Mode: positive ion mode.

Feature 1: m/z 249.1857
249.186: 100 "precursor"; 245.967: 3; 206.044: 1; 195.126: 1; 194.122: 4; 193.123: 25 "C12H17O2+"; 190.086: 2; 179.143: 1 "C12H19O+";
178.077: 1; 177.091: 1 "C11H13O2+"; 175.112: 2 "C12H15O+"; 167.085: 2; 161.041: 2; 151.977: 1; 148.118: 2; 137.062: 4;
135.119: 2; 133.970: 1; 107.068: 2
Identity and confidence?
[M+H]+ of C16H24O2; best candidate, uncertain: 3',5'-Bis(tert-butyl)-4'-hydroxyacetophenone, CC(=O)c1cc(C(C)(C)C)c(O)c(C(C)(C)C)c1. This scan alone may not settle the call. (p = 0.59). Observed at 289 s.
Possible structures for C16H24O2 [M+H]+ (probability): 3',5'-Bis(tert-butyl)-4'-hydroxyacetophenone, CC(=O)c1cc(C(C)(C)C)c(O)c(C(C)(C)C)c1 (59%); other (41%)

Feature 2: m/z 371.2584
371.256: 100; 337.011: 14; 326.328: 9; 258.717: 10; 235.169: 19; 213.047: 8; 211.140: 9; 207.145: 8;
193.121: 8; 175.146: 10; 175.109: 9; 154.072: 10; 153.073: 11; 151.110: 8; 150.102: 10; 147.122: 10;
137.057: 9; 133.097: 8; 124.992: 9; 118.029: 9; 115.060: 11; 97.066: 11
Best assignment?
Best ion formula, uncertain: C24H35O3+. Observed at 289 s.

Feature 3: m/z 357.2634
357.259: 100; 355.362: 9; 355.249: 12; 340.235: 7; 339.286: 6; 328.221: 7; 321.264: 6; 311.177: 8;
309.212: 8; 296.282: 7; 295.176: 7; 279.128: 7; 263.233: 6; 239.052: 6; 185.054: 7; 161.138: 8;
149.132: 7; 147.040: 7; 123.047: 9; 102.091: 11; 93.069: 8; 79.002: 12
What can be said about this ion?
Best ion formula, uncertain: C18H38NaO5+. Another ion of the same compound would help confirm this. Observed at 290 s.

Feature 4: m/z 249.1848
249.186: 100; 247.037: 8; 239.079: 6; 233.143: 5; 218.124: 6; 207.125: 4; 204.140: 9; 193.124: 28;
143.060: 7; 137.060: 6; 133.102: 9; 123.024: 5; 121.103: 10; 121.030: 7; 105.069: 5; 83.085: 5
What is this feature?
Ion formula C16H25O2+; adduct and structure open. This scan alone may not settle the call. Observed at 291 s.

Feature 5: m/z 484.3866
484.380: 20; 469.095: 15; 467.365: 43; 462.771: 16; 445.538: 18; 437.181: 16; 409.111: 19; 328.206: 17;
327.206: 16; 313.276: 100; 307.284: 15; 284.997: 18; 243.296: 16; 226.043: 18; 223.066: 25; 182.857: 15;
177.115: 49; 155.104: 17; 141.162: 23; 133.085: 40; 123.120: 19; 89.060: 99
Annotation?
Fragments with one fitting formula: 89.060 C4H9O2+. Observed at 293 s.

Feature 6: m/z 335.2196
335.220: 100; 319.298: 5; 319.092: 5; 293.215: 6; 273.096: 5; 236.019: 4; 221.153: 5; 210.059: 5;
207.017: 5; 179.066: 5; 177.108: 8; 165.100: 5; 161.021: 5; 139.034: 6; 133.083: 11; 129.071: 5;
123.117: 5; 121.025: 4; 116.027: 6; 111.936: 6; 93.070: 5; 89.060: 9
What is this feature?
Best ion formula, uncertain: C18H32NaO4+. Another ion of the same compound would help confirm this. Observed at 294 s.

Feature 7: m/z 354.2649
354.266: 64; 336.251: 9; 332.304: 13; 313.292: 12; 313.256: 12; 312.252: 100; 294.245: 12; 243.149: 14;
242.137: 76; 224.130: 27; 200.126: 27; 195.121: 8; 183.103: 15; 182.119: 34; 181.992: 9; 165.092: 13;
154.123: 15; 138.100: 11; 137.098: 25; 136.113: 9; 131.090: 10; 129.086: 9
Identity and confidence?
Ion formula C20H36NO4+; adduct and structure open. This scan alone may not settle the call. Observed at 294 s.

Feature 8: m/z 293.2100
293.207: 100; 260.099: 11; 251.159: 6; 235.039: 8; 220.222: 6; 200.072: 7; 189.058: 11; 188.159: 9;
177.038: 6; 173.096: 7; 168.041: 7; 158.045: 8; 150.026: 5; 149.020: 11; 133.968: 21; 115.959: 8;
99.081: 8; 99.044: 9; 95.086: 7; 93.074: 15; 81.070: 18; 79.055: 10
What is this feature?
Best ion formula, uncertain: C16H30NaO3+. Another ion of the same compound would help confirm this. Observed at 294 s.

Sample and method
Instrument: maXis
Sample: method: RP C18 LC-MS/MS positive, maXis qTOF; run type: blank
Study: AMG 500 antibiotics 09222016
Keywords: Fecal, American Gut, antibiotic
